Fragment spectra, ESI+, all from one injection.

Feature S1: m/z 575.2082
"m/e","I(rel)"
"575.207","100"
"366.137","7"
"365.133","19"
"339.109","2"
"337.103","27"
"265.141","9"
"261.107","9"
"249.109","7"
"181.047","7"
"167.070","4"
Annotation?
Likely Lyoniside, COc1cc(C2c3c(cc(OC)c(O)c3OC)CC(CO)C2COC2OCC(O)C(O)C2O)cc(OC)c1O or a close isomer (C27H36O12, [M+Na]+). A better scan would help confirm this. Confidence 0.74. RT = 3.3 min.
Annotated peaks: 181.047 C7H10NaO4+; 249.109 C12H18NaO4+; 261.107 C13H18NaO4+; 337.103 C18H18NaO5+; 365.133 C20H22NaO5+; 575.207 C27H36NaO12+ precursor
Possible structures for C27H36O12 [M+Na]+ (probability): Lyoniside, COc1cc(C2c3c(cc(OC)c(O)c3OC)CC(CO)C2COC2OCC(O)C(O)C2O)cc(OC)c1O, p=0.23; COc1cc(C2c3c(cc(OC)c(OC4OCC(O)C(O)C4O)c3OC)CC(CO)C2CO)cc(OC)c1O, p=0.04; something else, p=0.73

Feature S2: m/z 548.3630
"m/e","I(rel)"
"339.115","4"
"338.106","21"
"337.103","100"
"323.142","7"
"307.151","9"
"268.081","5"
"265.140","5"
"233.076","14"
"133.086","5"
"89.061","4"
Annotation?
The ion is C24H54NO12+. A better scan would help confirm this. Some main peaks are unassigned, so the spectrum may be mixed. RT = 3.2 min

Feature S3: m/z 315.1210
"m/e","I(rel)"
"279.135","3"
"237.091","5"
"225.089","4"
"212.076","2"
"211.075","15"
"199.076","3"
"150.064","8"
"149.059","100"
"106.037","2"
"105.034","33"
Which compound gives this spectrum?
[M+H]+ of C18H18O5; best candidate, uncertain: Diethylene glycol dibenzoate, O=C(OCCOCCOC(=O)c1ccccc1)c1ccccc1. A better scan would help confirm this. Confidence 0.64. RT = 3.2 min.
Annotated peaks: 105.034 C7H5O+; 149.059 C9H9O2+; 211.075 C14H11O2+; 237.091 C16H13O2+ (loss of C2H6O3)
Possible structures for C18H18O5 [M+H]+ (probability): Diethylene glycol dibenzoate, O=C(OCCOCCOC(=O)c1ccccc1)c1ccccc1, p=0.64; something else, p=0.36

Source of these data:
Source: Homo sapiens
MS platform: maXis
Preparation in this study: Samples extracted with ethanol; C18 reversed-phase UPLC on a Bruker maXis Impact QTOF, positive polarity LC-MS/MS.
Sample: method: C18 RP-UPLC maXis Impact positive mode; clinical group: healthy late preterm infant; material: skin swab
Tags: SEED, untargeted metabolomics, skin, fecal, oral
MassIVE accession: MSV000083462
